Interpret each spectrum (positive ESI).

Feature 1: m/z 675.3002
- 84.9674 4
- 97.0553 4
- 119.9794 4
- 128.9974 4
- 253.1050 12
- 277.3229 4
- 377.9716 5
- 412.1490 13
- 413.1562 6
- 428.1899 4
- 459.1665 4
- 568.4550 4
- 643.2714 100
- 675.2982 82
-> Tentative formulas, best first: C38H42F3N4O2S+ (79% of fragment height). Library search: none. Eluted at 5.2 min.

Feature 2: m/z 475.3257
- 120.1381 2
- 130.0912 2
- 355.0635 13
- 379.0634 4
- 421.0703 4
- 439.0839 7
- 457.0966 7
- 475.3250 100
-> Ion formula C24H44N4NaO4+; adduct and structure open. This ion alone may not settle the call. Eluted at 4.3 min.

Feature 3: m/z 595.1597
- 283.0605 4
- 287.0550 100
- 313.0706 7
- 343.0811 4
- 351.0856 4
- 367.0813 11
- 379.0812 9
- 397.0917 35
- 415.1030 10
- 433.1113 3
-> Tentative composition C27H29O15+. What was isolated is the M+2 isotope of that ion. (p = 0.71). Eluted at 4.3 min.

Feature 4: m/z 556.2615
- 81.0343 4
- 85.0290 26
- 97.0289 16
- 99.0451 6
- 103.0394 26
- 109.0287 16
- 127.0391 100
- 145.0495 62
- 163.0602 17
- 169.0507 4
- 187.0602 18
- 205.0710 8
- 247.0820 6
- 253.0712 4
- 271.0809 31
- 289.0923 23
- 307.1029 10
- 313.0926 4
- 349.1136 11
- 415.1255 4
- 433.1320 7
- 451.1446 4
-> Tentative composition C23H42NO14+. (p = 0.51). Eluted at 5.3 min.
Annotated peaks: m/z 81.0343 C5H5O+; m/z 85.0290 C4H5O2+; m/z 97.0289 C5H5O2+; m/z 99.0451 C5H7O2+; m/z 103.0394 C4H7O3+; m/z 109.0287 C6H5O2+; m/z 127.0391 C6H7O3+; m/z 145.0495 C6H9O4+; m/z 163.0602 C6H11O5+; m/z 187.0602 C8H11O5+; m/z 205.0710 C8H13O6+; m/z 247.0820 C10H15O7+; m/z 253.0712 C12H13O6+; m/z 271.0809 C12H15O7+; m/z 289.0923 C12H17O8+; m/z 307.1029 C12H19O9+; m/z 349.1136 C14H21O10+

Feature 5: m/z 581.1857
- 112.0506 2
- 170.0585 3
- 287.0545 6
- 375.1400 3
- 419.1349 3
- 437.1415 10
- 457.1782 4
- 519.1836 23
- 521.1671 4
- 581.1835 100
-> Likely formula C25H34O14 ([M+Na]+, ion C25H34NaO14+). This scan alone may not settle the call. (p = 0.80). Eluted at 5.0 min.
Annotated peaks: m/z 170.0585 C8H10O4+•; m/z 419.1349 C21H23O9+; m/z 437.1415 C19H26NaO10+; m/z 519.1836 C24H32NaO11+ (loss of CH2O3); m/z 581.1835 C25H34NaO14+ (precursor)

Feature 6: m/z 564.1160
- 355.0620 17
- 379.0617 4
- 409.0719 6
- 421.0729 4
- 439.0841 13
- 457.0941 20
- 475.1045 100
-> Tentative formulas, best first: C28H22NO12+ (97% of fragment height); C16H26N3O19+ (100% of fragment height). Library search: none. Eluted at 4.5 min.

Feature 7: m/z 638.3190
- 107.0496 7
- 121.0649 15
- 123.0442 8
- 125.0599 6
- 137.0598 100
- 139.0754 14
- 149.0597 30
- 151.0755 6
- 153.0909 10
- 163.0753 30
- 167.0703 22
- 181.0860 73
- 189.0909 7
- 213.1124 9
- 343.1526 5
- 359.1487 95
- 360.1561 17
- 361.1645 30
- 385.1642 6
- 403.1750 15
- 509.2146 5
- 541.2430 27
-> Tentative composition C32H48NO12+. (p = 0.69). Eluted at 5.3 min.
Annotated peaks: m/z 107.0496 C7H7O+; m/z 121.0649 C8H9O+; m/z 123.0442 C7H7O2+; m/z 125.0599 C7H9O2+; m/z 137.0598 C8H9O2+; m/z 139.0754 C8H11O2+; m/z 149.0597 C9H9O2+; m/z 151.0755 C9H11O2+; m/z 153.0909 C9H13O2+; m/z 163.0753 C10H11O2+; m/z 167.0703 C9H11O3+; m/z 181.0860 C10H13O3+; m/z 189.0909 C12H13O2+; m/z 213.1124 C11H17O4+; m/z 359.1487 C20H23O6+; m/z 360.1561 C20H24O6+•; m/z 361.1645 C20H25O6+; m/z 385.1642 C22H25O6+; m/z 403.1750 C22H27O7+; m/z 541.2430 C30H37O9+ (loss of C2H11NO3)

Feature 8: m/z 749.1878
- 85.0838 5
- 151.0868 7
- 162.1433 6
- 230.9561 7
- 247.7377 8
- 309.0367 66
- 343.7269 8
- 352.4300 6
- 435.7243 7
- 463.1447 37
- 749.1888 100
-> Tentative composition C32H38NaO19+. This ion alone may not settle the call. (p = 0.81). Eluted at 2.0 min.
Annotated peaks: m/z 309.0367 C15H10NaO6+; m/z 749.1888 C32H38NaO19+ (precursor)

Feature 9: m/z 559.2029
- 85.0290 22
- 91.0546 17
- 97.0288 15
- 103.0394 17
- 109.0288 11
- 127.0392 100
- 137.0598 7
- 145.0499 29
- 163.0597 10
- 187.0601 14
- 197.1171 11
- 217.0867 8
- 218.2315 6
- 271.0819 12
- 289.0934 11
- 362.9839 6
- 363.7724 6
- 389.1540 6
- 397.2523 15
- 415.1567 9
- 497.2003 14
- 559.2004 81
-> Tentative composition C25H35O14+. (p = 0.75). Eluted at 5.0 min.
Annotated peaks: m/z 85.0290 C4H5O2+; m/z 91.0546 C7H7+; m/z 97.0288 C5H5O2+; m/z 103.0394 C4H7O3+; m/z 109.0288 C6H5O2+; m/z 127.0392 C6H7O3+; m/z 137.0598 C8H9O2+; m/z 145.0499 C6H9O4+; m/z 163.0597 C6H11O5+; m/z 187.0601 C8H11O5+; m/z 197.1171 C11H17O3+; m/z 217.0867 C13H13O3+; m/z 271.0819 C12H15O7+; m/z 289.0934 C12H17O8+; m/z 362.9839 C11H7O14+; m/z 559.2004 C25H35O14+ (precursor)

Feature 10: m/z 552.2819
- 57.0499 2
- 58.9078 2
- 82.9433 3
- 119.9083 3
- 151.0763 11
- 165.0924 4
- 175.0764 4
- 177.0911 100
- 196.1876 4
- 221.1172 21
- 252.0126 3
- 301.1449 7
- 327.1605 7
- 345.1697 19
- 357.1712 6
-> Tentative composition C28H42NO10+. (p = 0.55). Eluted at 5.4 min.
Annotated peaks: m/z 151.0763 C9H11O2+; m/z 175.0764 C11H11O2+; m/z 177.0911 C11H13O2+; m/z 221.1172 C13H17O3+; m/z 301.1449 C18H21O4+; m/z 327.1605 C20H23O4+; m/z 345.1697 C20H25O5+; m/z 357.1712 C21H25O5+

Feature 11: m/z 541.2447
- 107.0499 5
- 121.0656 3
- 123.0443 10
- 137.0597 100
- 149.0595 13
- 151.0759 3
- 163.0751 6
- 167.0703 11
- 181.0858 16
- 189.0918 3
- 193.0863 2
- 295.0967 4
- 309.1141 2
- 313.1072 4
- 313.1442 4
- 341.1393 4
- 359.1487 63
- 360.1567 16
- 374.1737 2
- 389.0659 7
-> Tentative composition C30H37O9+. (p = 0.53). Eluted at 5.2 min.
Annotated peaks: m/z 107.0499 C7H7O+; m/z 123.0443 C7H7O2+; m/z 137.0597 C8H9O2+; m/z 149.0595 C9H9O2+; m/z 163.0751 C10H11O2+; m/z 167.0703 C9H11O3+; m/z 181.0858 C10H13O3+; m/z 295.0967 C18H15O4+; m/z 341.1393 C20H21O5+; m/z 359.1487 C20H23O6+; m/z 360.1567 C20H24O6+•

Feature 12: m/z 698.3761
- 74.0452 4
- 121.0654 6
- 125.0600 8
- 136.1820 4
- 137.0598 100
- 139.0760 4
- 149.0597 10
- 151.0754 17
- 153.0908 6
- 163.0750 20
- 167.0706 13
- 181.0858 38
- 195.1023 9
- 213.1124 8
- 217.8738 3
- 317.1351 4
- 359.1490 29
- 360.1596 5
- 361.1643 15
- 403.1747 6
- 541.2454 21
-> By mass alone: 121.0654 C8H9O+. Tentative formulas, best first: C35H56NO13+ (88% of fragment height). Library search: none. Eluted at 5.2 min.

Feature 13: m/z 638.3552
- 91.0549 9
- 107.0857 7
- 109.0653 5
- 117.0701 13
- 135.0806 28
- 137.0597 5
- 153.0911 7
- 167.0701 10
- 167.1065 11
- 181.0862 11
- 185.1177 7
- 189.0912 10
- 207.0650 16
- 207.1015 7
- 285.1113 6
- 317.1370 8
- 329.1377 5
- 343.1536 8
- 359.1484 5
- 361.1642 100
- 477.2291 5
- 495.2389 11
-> Tentative composition C32H49N5NaO7+. This ion alone may not settle the call. (p = 0.57). Eluted at 5.1 min.
Annotated peaks: m/z 91.0549 C7H7+; m/z 107.0857 C8H11+; m/z 109.0653 C7H9O+; m/z 117.0701 C9H9+; m/z 135.0806 C9H11O+; m/z 137.0597 C8H9O2+; m/z 153.0911 C9H13O2+; m/z 167.0701 C9H11O3+; m/z 167.1065 C10H15O2+; m/z 181.0862 C10H13O3+; m/z 185.1177 C10H17O3+; m/z 189.0912 C12H13O2+; m/z 207.1015 C12H15O3+; m/z 477.2291 C29H33O6+

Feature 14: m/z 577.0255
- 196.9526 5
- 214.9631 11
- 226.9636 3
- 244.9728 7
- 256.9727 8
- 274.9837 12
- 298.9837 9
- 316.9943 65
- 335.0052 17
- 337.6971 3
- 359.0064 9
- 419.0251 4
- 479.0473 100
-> Tentative formulas, best first: C22H18NaO15S+ (92% of fragment height). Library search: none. Eluted at 1.9 min.

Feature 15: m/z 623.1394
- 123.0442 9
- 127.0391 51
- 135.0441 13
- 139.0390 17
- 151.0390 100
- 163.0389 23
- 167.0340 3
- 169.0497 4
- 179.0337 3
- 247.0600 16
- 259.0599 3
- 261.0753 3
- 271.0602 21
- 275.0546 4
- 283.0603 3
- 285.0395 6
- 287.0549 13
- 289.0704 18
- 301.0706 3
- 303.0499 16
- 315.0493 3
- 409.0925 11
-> Tentative formulas, best first: C31H27O14+ (100% of fragment height). Top candidate: [M+H]+ of C31H26O14. Under C31H27O14+: fragments: 409.0925 C22H17O8+, 303.0499 C15H11O7+, 289.0704 C15H13O6+, 287.0549 C15H11O6+, 285.0395 C15H9O6+, 271.0602 C15H11O5+, 247.0600 C13H11O5+, 163.0389 C9H7O3+, 151.0390 C8H7O3+, 139.0390 C7H7O3+, 135.0441 C8H7O2+, 127.0391 C6H7O3+, 123.0442 C7H7O2+. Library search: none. Eluted at 4.0 min.

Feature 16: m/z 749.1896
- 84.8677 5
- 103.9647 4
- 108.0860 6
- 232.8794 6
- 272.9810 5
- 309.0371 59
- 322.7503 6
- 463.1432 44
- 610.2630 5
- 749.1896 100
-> Tentative composition C32H38NaO19+. (p = 0.74). Eluted at 3.5 min.
Annotated peaks: m/z 309.0371 C15H10NaO6+; m/z 463.1432 C17H28NaO13+; m/z 749.1896 C32H38NaO19+ (precursor)
Candidates for C32H38O19 [M+Na]+, with the chance of each: 0.11 CC1OC(OCC2OC(Oc3c(-c4ccc(O)cc4)oc4cc(O)cc(O)c4c3=O)C(O)C(O)C2OC2OCC(O)C(O)C2O)C(O)C(O)C1O; 0.06 CC1OC(Oc2c(-c3ccc(O)c(O)c3)oc3cc(O)ccc3c2=O)C(O)C(O)C1OC1OC(CO)C(O)C(OC2OCC(O)C(O)C2O)C1O; 0.05 CC1OC(OCC2OC(Oc3c(-c4ccc(O)cc4)oc4cc(O)cc(O)c4c3=O)C(O)C(O)C2O)C(OC2OCC(O)(CO)C2O)C(O)C1O; 0.78 something else

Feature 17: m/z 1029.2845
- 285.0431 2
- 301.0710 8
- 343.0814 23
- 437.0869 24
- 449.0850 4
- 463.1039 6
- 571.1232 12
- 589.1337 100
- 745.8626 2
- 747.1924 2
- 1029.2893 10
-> Likely formula C48H52O25 ([M+H]+, ion C48H53O25+). This scan alone may not settle the call. (p = 0.72). Eluted at 1.9 min.
Annotated peaks: m/z 301.0710 C16H13O6+; m/z 343.0814 C18H15O7+; m/z 437.0869 C23H17O9+; m/z 463.1039 C25H19O9+; m/z 571.1232 C31H23O11+; m/z 589.1337 C31H25O12+; m/z 1029.2893 C48H53O25+ (precursor)

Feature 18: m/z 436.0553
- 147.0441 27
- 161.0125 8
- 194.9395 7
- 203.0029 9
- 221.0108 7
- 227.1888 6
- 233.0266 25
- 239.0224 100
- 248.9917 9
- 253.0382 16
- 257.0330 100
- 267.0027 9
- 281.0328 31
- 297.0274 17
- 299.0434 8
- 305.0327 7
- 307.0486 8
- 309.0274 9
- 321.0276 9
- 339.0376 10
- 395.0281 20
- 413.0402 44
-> Likely metal adduct ion. (p = 0.68). Eluted at 3.2 min.

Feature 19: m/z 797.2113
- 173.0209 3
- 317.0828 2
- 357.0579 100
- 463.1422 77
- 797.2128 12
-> Tentative composition C33H42NaO21+. (p = 0.71). Eluted at 4.1 min.
Annotated peaks: m/z 357.0579 C16H14NaO8+; m/z 463.1422 C17H28NaO13+; m/z 797.2128 C33H42NaO21+ (precursor)

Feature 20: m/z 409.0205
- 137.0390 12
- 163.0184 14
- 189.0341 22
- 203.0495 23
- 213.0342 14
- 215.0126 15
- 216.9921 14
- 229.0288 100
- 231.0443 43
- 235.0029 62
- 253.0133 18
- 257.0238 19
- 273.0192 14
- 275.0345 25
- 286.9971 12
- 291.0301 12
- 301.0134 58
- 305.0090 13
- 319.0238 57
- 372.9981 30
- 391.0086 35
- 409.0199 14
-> Likely metal adduct ion. (p = 0.59). Eluted at 2.3 min.

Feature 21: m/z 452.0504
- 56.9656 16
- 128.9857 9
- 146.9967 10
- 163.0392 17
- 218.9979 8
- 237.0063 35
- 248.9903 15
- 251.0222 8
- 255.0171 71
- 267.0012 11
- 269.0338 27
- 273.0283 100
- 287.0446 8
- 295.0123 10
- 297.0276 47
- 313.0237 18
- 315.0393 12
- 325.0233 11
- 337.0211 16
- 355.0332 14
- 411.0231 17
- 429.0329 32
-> Likely metal adduct ion. (p = 0.87). Eluted at 3.2 min.

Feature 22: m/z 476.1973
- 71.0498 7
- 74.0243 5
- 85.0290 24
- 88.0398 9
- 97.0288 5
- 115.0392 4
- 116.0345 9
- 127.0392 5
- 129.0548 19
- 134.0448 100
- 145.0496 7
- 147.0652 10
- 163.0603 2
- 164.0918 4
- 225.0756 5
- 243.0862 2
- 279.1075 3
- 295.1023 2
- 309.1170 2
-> By mass alone: 116.0345 C4H6NO3+, 97.0288 C5H5O2+, 88.0398 C3H6NO2+, 85.0290 C4H5O2+, 71.0498 C4H7O+. No formula scored well. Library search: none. Eluted at 1.9 min.

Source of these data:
Organism or sample type: Begonia
MS platform: Orbitrap Fusion
Setting: botanical garden, adult live plants
Material: leaf
Data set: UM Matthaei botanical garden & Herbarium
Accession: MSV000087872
